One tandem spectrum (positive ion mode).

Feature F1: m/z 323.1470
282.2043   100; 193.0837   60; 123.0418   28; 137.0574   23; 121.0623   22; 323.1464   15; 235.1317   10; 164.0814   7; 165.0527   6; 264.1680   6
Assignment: Ion formula probably C15H24NaO6+. (p = 0.51). Observed at 4.8 min.
Fragment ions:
- 121.0623 C6H10NaO+
- 123.0418 C5H8NaO2+
- 137.0574 C6H10NaO2+
- 165.0527 C7H10NaO3+
- 193.0837 C9H14NaO3+
- 235.1317 C12H20NaO3+ loss of C3H4O3
- 323.1464 precursor

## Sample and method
Organism: Pseudomonas psychrophila
Instrument: Q Exactive
Study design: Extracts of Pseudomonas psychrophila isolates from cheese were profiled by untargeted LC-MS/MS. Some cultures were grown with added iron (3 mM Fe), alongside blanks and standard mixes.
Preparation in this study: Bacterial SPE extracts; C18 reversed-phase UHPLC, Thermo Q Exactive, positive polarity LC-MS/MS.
Sample: method: C18 RP, positive, Q Exactive
Dataset: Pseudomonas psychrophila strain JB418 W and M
